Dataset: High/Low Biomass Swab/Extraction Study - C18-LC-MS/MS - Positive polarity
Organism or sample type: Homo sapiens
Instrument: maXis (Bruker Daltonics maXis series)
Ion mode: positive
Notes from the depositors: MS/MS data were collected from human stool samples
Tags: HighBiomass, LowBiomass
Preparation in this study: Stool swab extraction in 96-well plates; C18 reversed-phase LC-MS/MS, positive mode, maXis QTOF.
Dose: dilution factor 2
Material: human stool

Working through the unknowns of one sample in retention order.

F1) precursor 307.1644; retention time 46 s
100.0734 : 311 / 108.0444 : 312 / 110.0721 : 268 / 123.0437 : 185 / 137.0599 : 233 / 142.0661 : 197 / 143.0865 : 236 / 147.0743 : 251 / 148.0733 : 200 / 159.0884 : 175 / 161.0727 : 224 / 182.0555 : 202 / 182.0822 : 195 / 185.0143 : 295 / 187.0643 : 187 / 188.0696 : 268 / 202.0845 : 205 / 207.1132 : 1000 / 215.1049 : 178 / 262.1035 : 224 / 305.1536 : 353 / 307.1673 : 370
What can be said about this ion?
Small ions: 137.0599 C8H9O2+, 123.0437 C7H7O2+, 108.0444 C6H6NO+.

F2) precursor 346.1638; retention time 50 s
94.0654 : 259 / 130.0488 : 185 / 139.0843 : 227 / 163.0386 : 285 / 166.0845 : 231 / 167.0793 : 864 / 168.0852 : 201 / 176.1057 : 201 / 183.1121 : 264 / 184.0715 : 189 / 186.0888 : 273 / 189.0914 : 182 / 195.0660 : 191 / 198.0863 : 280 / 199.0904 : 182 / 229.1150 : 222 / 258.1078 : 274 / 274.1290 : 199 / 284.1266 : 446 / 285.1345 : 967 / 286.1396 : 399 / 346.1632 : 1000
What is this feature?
Assigned ions: 284.1266 C17H18NO3+, 163.0386 C9H7O3+, 94.0654 C6H8N+. Ion formula probably C19H24NO5+.

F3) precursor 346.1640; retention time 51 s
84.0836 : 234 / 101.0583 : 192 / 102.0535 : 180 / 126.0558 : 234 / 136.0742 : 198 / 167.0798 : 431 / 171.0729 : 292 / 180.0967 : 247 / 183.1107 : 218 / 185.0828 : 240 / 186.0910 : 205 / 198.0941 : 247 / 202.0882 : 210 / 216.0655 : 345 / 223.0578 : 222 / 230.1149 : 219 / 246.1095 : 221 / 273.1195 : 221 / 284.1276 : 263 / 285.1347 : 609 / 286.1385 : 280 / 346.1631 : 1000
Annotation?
Main product ions: 284.1276 C17H18NO3+, 216.0655 C12H10NO3+, 186.0910 C12H12NO+, 136.0742 C8H10NO+. Ion formula probably C19H24NO5+.
